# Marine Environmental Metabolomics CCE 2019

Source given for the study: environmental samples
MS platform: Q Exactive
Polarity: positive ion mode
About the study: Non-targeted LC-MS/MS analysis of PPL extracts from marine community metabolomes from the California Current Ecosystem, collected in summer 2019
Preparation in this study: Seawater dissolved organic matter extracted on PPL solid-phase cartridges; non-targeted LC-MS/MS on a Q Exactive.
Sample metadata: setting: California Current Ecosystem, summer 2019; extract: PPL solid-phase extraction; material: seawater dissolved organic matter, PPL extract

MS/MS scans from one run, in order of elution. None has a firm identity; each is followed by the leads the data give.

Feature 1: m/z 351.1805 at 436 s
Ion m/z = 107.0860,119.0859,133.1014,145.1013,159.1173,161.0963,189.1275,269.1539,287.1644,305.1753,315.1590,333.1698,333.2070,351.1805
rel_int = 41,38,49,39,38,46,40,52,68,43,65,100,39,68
ion = C8H11+,C9H11+,-,-,C12H15+ (C7H12O6 lost),C11H13O+ (C8H14O5 lost),C13H17O+ (C6H10O5 lost),C18H21O2+ (CH6O4 lost),C18H23O3+ (CH2O2 + H2O lost),C18H25O4+ (CH2O2 lost),-,C19H25O5+ (H2O lost),-,precursor
-> Likely formula C19H26O6 ([M+H]+, ion C19H27O6+).

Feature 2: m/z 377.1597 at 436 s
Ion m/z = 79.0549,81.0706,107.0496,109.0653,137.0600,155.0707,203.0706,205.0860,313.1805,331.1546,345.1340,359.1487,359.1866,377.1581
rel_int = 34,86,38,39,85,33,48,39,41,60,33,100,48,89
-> Mass differences fit CH4O to 345.1340, CH2O2 to 331.1546. Low-mass fragments fit 155.0707 C8H11O3+, 109.0653 C7H9O+, 107.0496 C7H7O+, 81.0706 C6H9+, 79.0549 C6H7+.

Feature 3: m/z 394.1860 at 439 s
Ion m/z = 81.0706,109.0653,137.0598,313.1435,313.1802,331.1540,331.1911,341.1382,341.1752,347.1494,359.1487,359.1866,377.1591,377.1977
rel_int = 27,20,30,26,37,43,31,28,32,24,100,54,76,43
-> Likely formula C20H24O7 ([M+NH4]+, ion C20H28NO7+).

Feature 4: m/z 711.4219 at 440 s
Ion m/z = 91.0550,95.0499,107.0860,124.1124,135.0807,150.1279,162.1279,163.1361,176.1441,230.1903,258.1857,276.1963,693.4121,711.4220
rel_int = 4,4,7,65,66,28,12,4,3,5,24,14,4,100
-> Tentative formulas, best first: C40H59N2O9+ (score 0.55, explains 96%). The first would be C40H58N2O9 as [M+H]+. Assuming C40H59N2O9+: assigned ions: 693.4121 C40H57N2O8+, 276.1963 C17H26NO2+, 258.1857 C17H24NO+, 230.1903 C16H24N+, 176.1441 C12H18N+, 162.1279 C11H16N+, 150.1279 C10H16N+, 135.0807 C9H11O+, 124.1124 C8H14N+, 107.0860 C8H11+, 95.0499 C6H7O+, 91.0550 C7H7+.

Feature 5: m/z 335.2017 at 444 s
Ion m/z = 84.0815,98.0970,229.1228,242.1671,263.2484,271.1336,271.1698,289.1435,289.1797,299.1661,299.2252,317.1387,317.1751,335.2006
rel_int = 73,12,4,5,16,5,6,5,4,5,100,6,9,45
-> Mass differences fit HCl to 299.2252. Low-mass fragments fit 98.0970 C6H12N+, 84.0815 C5H10N+. Possible markers: 84.0815 (lysine or pipecolate immonium).

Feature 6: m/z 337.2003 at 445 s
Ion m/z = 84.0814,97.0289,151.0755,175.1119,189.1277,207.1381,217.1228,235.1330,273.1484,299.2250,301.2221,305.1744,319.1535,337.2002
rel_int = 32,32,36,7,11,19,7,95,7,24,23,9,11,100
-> Low-mass fragments fit 97.0289 C5H5O2+, 84.0814 C5H10N+. Possible markers: 84.0814 (lysine or pipecolate immonium).

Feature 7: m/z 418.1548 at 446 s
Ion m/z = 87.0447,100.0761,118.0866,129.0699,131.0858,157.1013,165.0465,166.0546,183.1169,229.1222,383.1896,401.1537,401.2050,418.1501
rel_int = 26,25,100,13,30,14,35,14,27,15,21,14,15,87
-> Low-mass fragments fit 157.1013 C12H13+, 131.0858 C10H11+, 129.0699 C10H9+, 118.0866 C5H12NO2+, 100.0761 C5H10NO+, 87.0447 C4H7O2+.

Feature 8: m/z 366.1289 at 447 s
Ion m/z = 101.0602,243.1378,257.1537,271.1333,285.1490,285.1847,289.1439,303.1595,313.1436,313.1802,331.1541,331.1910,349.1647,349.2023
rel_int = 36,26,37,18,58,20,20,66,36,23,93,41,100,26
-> Low-mass fragments fit 101.0602 C5H9O2+.

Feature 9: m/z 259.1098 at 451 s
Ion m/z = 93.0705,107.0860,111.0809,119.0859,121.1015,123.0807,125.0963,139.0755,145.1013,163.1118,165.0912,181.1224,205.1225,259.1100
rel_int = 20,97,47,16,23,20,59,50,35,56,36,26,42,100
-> Tentative formulas, best first: C12H20O4P+ (score 0.75, explains 90%); C13H20ClO3+ (score 0.19, explains 100%). The first would be C12H19O4P as [M+H]+. Assuming C12H20O4P+: peaks explained: 163.1118 C11H15O+, 125.0963 C8H13O+, 123.0807 C8H11O+, 119.0859 C9H11+, 111.0809 C7H11O+, 107.0860 C8H11+, 93.0705 C7H9+.

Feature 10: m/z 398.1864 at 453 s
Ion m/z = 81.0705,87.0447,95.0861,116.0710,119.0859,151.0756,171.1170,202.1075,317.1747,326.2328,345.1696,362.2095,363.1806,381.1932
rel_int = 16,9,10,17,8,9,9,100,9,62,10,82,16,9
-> Low-mass fragments fit 171.1170 C13H15+, 119.0859 C9H11+, 116.0710 C5H10NO2+, 95.0861 C7H11+, 87.0447 C4H7O2+, 81.0705 C6H9+.

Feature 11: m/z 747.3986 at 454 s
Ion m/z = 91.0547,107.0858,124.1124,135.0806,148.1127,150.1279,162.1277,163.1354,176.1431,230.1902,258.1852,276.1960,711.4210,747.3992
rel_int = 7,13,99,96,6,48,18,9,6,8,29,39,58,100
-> Low-mass fragments fit 150.1279 C10H16N+, 148.1127 C10H14N+, 135.0806 C9H11O+, 124.1124 C8H14N+, 107.0858 C8H11+, 91.0547 C7H7+.

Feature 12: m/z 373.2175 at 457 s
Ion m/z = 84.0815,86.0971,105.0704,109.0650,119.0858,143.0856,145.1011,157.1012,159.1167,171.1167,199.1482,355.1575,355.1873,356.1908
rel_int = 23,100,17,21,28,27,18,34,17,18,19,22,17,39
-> Low-mass fragments fit 143.0856 C11H11+, 119.0858 C9H11+, 109.0650 C7H9O+, 105.0704 C8H9+, 86.0971 C5H12N+, 84.0815 C5H10N+. Possible markers: 86.0971 (leucine or isoleucine immonium), 84.0815 (lysine or pipecolate immonium).

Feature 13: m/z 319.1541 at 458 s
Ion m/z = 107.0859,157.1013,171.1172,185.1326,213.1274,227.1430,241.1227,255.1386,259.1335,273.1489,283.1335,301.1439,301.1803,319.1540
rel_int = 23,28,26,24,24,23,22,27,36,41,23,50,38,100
ion = C8H11+,C12H13+ (C6H10O5 lost),C13H15+ (C5H8O5 lost),C14H17+ (C4H6O5 lost),C15H17O+ (C3H6O4 lost),C16H19O+ (C2H4O4 lost),C16H17O2+ (C2H6O3 lost),C17H19O2+ (CH2O2 + H2O lost),C16H19O3+ (C2H4O2 lost),C17H21O3+ (CH2O2 lost),C18H19O3+ (2 H2O lost),C18H21O4+ (H2O lost),-,precursor
-> Likely formula C18H22O5 ([M+H]+, ion C18H23O5+).

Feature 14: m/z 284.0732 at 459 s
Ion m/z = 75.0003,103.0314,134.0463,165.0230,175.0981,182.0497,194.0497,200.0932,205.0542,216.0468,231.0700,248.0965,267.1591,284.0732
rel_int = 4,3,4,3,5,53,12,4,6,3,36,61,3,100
ion = C3H4Cl+,C5H8Cl+ (C6H7N5S lost),C5H4N5+ (C6H11ClS lost),C6H5N4S+ (C5H10ClN lost),C9H11N4+ (C2H4ClNS lost),C6H8N5S+ (C5H7Cl lost),-,C10H10N5+ (CH5ClS lost),-,-,-,C11H14N5S+ (HCl lost),-,precursor
-> Likely formula C11H14ClN5S ([M+H]+, ion C11H15ClN5S+).

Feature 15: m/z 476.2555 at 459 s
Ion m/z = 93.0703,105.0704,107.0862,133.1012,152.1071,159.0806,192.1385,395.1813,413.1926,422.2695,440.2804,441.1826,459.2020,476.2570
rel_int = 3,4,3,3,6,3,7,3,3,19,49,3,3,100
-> Mass differences fit HCl to 440.2804. Low-mass fragments fit 159.0806 C11H11O+, 152.1071 C9H14NO+, 107.0862 C8H11+, 105.0704 C8H9+, 93.0703 C7H9+.

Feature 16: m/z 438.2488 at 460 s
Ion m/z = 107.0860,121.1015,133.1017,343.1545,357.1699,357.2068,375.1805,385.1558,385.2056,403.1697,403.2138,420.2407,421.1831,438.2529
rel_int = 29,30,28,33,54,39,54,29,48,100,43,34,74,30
ion = C8H11+,-,-,C20H23O5+ (C3H13NO2 lost),C21H25O5+ (C2H11NO2 lost),C22H29O4+ (CH7NO3 lost),C21H27O6+ (C2H9NO lost),-,-,-,C23H31O6+ (H2O + NH3 lost),C23H34NO6+ (H2O lost),-,precursor
-> Ion formula C23H36NO7+; adduct and structure open.

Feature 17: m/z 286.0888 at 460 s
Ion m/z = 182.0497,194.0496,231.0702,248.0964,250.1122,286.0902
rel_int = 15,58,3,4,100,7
ion = C6H8N5S+ (C5H9Cl lost),-,-,-,C11H16N5S+ (HCl lost),precursor
-> Likely formula C11H16ClN5S ([M+H]+, ion C11H17ClN5S+).

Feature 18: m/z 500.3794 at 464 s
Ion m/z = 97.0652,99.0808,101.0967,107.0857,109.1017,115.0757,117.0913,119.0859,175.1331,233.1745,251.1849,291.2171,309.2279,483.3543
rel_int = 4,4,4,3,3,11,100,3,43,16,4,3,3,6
ion = C6H9O+,-,-,-,-,C6H11O2+,C6H13O2+,-,C9H19O3+,-,-,-,-,C24H51O9+ (NH3 lost)
-> [M+NH4]+ of C24H50O9, probably PPG (8), CC(O)COC(C)COC(C)COC(C)COC(C)COC(C)COC(C)COC(C)CO. Class: Organooxygen compounds.
Structure candidates for C24H50O9 [M+NH4]+, most likely first: PPG (8), CC(O)COC(C)COC(C)COC(C)COC(C)COC(C)COC(C)COC(C)CO, p=75% | OCCCOCCCOCCCOCCCOCCCOCCCOCCCOCCCO, p=5% | CC(O)COC(C)COC(C)COC(C)COCC(C)OCC(C)OCC(C)OCC(C)O, p=4% | other, p=16%

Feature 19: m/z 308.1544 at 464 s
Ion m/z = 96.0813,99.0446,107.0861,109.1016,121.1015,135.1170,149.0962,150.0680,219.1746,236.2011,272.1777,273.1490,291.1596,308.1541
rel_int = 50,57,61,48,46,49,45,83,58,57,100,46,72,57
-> Mass differences fit HCl to 272.1777. Low-mass fragments fit 149.0962 C10H13O+, 135.1170 C10H15+, 109.1016 C8H13+, 107.0861 C8H11+, 99.0446 C5H7O2+, 96.0813 C6H10N+.

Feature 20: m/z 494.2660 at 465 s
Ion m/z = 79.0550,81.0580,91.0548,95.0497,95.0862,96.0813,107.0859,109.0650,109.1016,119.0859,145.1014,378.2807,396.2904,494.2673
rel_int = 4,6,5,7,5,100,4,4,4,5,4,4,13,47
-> Mass differences fit H3PO4 to 396.2904. Low-mass fragments fit 96.0813 C6H10N+, 95.0497 C6H7O+.

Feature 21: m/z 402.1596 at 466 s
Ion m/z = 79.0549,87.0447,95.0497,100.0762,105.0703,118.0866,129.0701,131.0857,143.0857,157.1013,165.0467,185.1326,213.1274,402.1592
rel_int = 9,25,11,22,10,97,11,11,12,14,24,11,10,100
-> Low-mass fragments fit 157.1013 C12H13+, 143.0857 C11H11+, 131.0857 C10H11+, 129.0701 C10H9+, 118.0866 C5H12NO2+, 105.0703 C8H9+, 100.0762 C5H10NO+, 95.0497 C6H7O+, 87.0447 C4H7O2+, 79.0549 C6H7+.

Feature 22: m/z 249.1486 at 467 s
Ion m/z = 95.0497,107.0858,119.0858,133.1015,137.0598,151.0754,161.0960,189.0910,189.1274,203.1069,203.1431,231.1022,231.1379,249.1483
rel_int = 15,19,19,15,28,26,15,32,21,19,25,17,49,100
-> Mass differences fit H2O to 231.1379, CH2O2 to 203.1431, C2H6O to 203.1069, C2H4O2 to 189.1274. Low-mass fragments fit 119.0858 C9H11+, 107.0858 C8H11+, 95.0497 C6H7O+.

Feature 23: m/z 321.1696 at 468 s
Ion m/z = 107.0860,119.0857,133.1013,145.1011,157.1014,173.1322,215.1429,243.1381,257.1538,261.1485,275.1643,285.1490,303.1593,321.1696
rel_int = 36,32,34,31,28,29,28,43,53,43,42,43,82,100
ion = C8H11+,C9H11+,-,-,C12H13+ (C6H12O5 lost),C13H17+ (C5H8O5 lost),C15H19O+ (C3H6O4 lost),C16H19O2+ (C2H6O3 lost),C17H21O2+ (CH2O2 + H2O lost),-,C17H23O3+ (CH2O2 lost),C18H21O3+ (2 H2O lost),C18H23O4+ (H2O lost),precursor
-> Likely formula C18H24O5 ([M+H]+, ion C18H25O5+).

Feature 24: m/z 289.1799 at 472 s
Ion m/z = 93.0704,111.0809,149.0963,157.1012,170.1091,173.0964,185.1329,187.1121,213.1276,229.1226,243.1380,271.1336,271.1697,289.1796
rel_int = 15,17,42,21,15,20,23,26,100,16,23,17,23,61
ion = C7H9+ (C11H16O3 lost),C7H11O+ (C11H14O2 lost),C10H13O+ (C8H12O2 lost),C12H13+ (C6H12O3 lost),C13H14+•,C12H13O+ (C6H12O2 lost),C14H17+ (C4H8O3 lost),C13H15O+ (C5H10O2 lost),C15H17O+ (C3H8O2 lost),C15H17O2+ (C3H8O lost),C16H19O2+ (C2H6O lost),-,C18H23O2+ (H2O lost),precursor
-> Ion formula C18H25O3+; adduct and structure open. This scan alone may not settle the call.

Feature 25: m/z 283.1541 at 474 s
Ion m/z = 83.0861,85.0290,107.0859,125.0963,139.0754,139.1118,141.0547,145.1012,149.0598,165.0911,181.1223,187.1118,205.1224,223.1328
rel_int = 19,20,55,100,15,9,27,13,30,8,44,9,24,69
ion = C6H11+,C4H5O2+ (C11H18O3 lost),C8H11+ (C7H12O5 lost),C8H13O+ (C7H10O4 lost),C8H11O2+ (C7H12O3 lost),C9H15O+ (C6H8O4 lost),C7H9O3+ (C8H14O2 lost),-,C9H9O2+ (C6H14O3 lost),C10H13O2+ (C5H10O3 lost),C11H17O2+ (C4H6O3 lost),C13H15O+ (C2H8O4 lost),C13H17O2+ (C2H6O3 lost),C13H19O3+ (C2H4O2 lost)
-> Likely formula C15H22O5 ([M+H]+, ion C15H23O5+).

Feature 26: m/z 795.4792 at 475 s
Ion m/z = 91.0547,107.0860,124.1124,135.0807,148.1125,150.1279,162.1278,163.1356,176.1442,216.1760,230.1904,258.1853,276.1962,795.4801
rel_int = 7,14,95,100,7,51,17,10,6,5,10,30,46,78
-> Low-mass fragments fit 162.1278 C11H16N+, 150.1279 C10H16N+, 148.1125 C10H14N+, 135.0807 C9H11O+, 124.1124 C8H14N+, 107.0860 C8H11+, 91.0547 C7H7+.

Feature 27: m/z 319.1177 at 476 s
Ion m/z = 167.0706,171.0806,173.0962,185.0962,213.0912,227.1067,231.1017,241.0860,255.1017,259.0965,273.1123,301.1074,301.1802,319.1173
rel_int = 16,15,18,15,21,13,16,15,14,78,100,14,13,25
ion = C9H11O3+ (C8H8O3 lost),C12H11O+ (C5H8O5 lost),C12H13O+ (C5H6O5 lost),C13H13O+ (C4H6O5 lost),C14H13O2+ (C3H6O4 lost),C15H15O2+ (C2H4O4 lost),C14H15O3+ (C3H4O3 lost),C15H13O3+ (C2H6O3 lost),C16H15O3+ (CH2O2 + H2O lost),C15H15O4+ (C2H4O2 lost),C16H17O4+ (CH2O2 lost),C17H17O5+ (H2O lost),-,precursor
-> Likely formula C17H18O6 ([M+H]+, ion C17H19O6+).

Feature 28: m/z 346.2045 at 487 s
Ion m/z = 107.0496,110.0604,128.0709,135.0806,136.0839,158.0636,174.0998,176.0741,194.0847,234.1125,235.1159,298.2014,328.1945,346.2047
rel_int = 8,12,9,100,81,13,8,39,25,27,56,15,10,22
ion = C7H7O+,C6H8NO+,C6H10NO2+,C9H11O+,-,C7H12NOS+ (C10H20O3 lost),-,C7H14NO2S+ (C10H18O2 lost),C7H16NO3S+ (C10H16O lost),-,C14H19OS+ (C3H13NO3 lost),C16H28NO4+ (CH4S lost),C17H30NO3S+ (H2O lost),precursor
-> Best ion formula, uncertain: C17H32NO4S+. This scan alone may not settle the call.

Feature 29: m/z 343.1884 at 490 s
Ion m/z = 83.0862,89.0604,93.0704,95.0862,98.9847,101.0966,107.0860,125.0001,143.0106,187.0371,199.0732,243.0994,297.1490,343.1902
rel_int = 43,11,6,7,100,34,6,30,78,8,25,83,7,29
ion = C6H11+,C4H9O2+,C7H9+,C7H11+,H4O4P+,C6H13O+,C8H11+,C2H6O4P+,C2H8O5P+,C4H12O6P+ (C10H20O lost),C6H16O5P+ (C8H16O2 lost),C8H20O6P+ (C6H12O lost),-,precursor
-> Tentatively bis(2-butoxyethyl) 2-hydroxyethyl phosphate, CCCCOCCOP(=O)(OCCO)OCCOCCCC (C14H31O7P, [M+H]+). Class: Organic phosphoric acids and derivatives.
Structure candidates for C14H31O7P [M+H]+, most likely first: bis(2-butoxyethyl) 2-hydroxyethyl phosphate, CCCCOCCOP(=O)(OCCO)OCCOCCCC, p=61% | CCCCOCCOCCOP(=O)(O)OCCOCCCC (in silico), p=5% | other, p=34%
